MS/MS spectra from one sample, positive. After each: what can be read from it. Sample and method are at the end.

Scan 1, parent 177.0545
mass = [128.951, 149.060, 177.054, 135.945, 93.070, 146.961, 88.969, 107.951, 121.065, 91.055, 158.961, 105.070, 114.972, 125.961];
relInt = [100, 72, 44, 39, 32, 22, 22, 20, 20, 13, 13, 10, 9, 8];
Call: Ion formula probably C10H9O3+. Some main peaks are unassigned, so the spectrum may be mixed. It comes off at 1.0 min.

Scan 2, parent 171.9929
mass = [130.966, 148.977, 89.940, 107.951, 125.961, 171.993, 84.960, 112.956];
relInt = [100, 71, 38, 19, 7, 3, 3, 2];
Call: Reads as inorganic or metal-containing ion. (p = 0.80). It comes off at 1.0 min.

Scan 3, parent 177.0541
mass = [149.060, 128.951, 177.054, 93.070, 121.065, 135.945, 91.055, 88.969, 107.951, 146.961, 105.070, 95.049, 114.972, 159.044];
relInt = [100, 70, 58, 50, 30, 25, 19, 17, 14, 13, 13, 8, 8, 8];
ion = ["C9H9O2+ (CO lost)", "", "C10H9O3+ precursor", "C7H9+ (C3O3 lost)", "C8H9O+ (C2O2 lost)", "", "C7H7+ (C3H2O3 lost)", "", "", "", "C8H9+ (C2O3 lost)", "C6H7O+ (C4H2O2 lost)", "", "C10H7O2+ (H2O lost)"]
Call: Ion formula probably C10H9O3+. (p = 0.72). It comes off at 0.8 min.

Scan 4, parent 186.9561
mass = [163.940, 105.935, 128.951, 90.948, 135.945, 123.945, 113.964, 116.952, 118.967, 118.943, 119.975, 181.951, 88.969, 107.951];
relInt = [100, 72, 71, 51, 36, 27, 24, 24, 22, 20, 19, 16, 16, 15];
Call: Reads as inorganic or metal-containing ion. (p = 0.80). It comes off at 0.5 min.

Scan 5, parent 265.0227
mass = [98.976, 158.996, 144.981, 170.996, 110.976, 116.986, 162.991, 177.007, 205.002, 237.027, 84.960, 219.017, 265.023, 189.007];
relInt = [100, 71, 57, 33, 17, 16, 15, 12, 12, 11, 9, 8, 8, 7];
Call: Likely calcium adduct ion: CaC7H13O8+. (p = 0.97). It comes off at 0.8 min.

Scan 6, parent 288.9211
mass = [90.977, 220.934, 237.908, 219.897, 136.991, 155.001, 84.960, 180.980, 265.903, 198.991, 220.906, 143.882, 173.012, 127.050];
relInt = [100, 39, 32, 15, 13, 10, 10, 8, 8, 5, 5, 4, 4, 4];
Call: Reads as inorganic or metal-containing ion. (p = 0.80). It comes off at 1.0 min.

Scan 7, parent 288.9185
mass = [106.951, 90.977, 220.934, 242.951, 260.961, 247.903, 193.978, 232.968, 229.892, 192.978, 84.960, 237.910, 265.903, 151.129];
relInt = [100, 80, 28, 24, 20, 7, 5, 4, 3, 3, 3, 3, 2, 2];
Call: Reads as inorganic or metal-containing ion. (p = 0.80). It comes off at 0.5 min.

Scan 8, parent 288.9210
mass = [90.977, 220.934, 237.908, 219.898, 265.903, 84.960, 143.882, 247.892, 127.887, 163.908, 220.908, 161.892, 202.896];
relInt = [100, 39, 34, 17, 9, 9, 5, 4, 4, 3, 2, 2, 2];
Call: Reads as inorganic or metal-containing ion. (p = 0.80). It comes off at 0.4 min.

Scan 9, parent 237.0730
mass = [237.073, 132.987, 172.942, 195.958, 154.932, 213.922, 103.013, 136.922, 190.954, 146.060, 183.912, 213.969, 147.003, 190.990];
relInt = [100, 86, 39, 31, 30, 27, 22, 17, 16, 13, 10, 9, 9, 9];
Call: Reads as inorganic or metal-containing ion. (p = 0.80). It comes off at 0.9 min.

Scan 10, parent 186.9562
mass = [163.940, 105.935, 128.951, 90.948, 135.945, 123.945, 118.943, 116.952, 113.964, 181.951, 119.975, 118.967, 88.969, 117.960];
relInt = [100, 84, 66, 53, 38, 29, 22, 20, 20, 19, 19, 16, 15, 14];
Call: Reads as inorganic or metal-containing ion. (p = 0.80). It comes off at 0.4 min.

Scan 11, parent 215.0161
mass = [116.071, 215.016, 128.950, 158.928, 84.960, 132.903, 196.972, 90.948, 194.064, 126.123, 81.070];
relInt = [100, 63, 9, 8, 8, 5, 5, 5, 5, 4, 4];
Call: Ion formula probably C6H8NaO7+. Some main peaks are unassigned, so the spectrum may be mixed. It comes off at 0.9 min.

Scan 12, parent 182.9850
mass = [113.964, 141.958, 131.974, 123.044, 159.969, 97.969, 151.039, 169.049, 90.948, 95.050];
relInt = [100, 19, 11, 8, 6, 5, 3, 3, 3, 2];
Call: Reads as inorganic or metal-containing ion. (p = 0.80). It comes off at 0.3 min.

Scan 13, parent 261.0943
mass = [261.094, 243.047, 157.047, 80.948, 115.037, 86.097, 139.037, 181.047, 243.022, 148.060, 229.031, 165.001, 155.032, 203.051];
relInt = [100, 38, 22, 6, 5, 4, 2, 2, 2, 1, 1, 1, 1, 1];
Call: Neutral losses: C6H10O4 to 115.037. Fragments with one fitting formula: 86.097 C5H12N+. No formula scored well. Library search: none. It comes off at 0.7 min.

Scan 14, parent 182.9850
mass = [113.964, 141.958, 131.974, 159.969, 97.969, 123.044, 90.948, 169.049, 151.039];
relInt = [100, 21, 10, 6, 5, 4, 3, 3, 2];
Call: Reads as inorganic or metal-containing ion. (p = 0.80). It comes off at 0.4 min.

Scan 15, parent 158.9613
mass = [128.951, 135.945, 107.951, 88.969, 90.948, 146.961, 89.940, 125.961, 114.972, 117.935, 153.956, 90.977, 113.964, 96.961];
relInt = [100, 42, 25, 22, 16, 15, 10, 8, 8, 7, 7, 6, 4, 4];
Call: Reads as inorganic or metal-containing ion. (p = 0.80). It comes off at 1.0 min.

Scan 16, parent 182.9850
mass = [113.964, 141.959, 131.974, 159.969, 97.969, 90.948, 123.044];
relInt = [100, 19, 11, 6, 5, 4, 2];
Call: Reads as inorganic or metal-containing ion. (p = 0.80). It comes off at 0.9 min.

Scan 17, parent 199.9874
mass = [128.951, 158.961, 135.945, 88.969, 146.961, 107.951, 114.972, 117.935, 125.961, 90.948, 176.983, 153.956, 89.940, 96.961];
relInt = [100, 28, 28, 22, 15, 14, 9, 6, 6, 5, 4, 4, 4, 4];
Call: Reads as inorganic or metal-containing ion. (p = 0.80). It comes off at 0.4 min.

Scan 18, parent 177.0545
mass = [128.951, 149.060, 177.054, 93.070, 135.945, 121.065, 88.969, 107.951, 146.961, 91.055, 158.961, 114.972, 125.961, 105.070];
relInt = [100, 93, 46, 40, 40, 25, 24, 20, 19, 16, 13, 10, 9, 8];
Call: Ion formula probably C10H9O3+. It comes off at 0.4 min.

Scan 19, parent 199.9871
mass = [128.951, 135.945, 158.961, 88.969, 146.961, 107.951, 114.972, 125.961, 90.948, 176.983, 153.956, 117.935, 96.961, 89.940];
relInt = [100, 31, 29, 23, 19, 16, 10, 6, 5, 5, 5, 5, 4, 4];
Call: Reads as inorganic or metal-containing ion. (p = 0.80). It comes off at 0.5 min.

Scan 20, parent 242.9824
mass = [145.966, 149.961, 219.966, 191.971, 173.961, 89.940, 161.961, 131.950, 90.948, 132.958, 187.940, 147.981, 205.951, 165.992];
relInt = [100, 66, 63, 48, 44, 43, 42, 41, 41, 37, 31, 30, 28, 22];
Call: Reads as inorganic or metal-containing ion. (p = 0.80). It comes off at 0.8 min.

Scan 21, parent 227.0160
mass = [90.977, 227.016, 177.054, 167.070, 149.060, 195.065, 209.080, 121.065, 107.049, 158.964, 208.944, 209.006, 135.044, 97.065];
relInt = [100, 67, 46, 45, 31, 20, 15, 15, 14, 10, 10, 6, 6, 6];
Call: Ion formula probably C7H8NaO7+. Some main peaks are unassigned, so the spectrum may be mixed. It comes off at 1.0 min.

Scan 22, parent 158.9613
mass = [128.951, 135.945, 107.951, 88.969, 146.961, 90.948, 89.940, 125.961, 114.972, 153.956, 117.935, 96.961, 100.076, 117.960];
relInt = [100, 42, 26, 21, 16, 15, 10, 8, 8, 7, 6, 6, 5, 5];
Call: Reads as inorganic or metal-containing ion. (p = 0.80). It comes off at 0.9 min.

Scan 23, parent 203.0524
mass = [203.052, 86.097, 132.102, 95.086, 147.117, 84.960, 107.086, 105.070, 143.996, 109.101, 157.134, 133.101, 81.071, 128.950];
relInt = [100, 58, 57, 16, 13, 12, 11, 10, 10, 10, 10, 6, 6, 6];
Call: Fragments with one fitting formula: 105.070 C8H9+. No formula scored well. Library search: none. It comes off at 1.0 min.

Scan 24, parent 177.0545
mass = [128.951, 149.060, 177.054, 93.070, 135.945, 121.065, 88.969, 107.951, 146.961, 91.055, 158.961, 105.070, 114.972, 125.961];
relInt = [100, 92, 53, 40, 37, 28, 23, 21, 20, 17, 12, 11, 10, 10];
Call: Ion formula probably C10H9O3+. It comes off at 0.9 min.

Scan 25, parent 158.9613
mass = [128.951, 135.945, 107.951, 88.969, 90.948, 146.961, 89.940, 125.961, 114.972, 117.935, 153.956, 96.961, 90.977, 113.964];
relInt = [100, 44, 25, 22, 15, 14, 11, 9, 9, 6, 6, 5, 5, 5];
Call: Reads as inorganic or metal-containing ion. (p = 0.80). It comes off at 0.4 min.

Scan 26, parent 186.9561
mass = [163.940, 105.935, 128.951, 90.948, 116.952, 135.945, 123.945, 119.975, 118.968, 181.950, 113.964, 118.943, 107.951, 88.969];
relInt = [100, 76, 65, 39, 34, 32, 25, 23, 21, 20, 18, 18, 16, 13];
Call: Reads as inorganic or metal-containing ion. (p = 0.80). It comes off at 0.9 min.

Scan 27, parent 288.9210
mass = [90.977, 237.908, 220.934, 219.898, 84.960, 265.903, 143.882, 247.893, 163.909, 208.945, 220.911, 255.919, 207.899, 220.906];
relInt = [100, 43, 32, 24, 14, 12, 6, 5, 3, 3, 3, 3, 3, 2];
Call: Reads as inorganic or metal-containing ion. (p = 0.80). It comes off at 0.3 min.

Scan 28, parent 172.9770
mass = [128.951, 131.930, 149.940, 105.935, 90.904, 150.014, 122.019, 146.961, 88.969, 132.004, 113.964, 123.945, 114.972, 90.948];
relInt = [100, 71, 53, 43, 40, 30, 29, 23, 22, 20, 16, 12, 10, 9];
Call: Reads as inorganic or metal-containing ion. (p = 0.80). It comes off at 0.7 min.

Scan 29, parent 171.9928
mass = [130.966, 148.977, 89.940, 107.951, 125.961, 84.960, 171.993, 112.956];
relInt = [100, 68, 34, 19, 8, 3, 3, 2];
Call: Reads as inorganic or metal-containing ion. (p = 0.80). It comes off at 0.4 min.

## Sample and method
Species: Stachytarpheta cayennensis
MS platform: Q Exactive
Material: plant
Method: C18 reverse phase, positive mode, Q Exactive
Latitude and longitude as deposited: 21.59 N, 157.96 W
Extract: methanol-water (4:1)
Study: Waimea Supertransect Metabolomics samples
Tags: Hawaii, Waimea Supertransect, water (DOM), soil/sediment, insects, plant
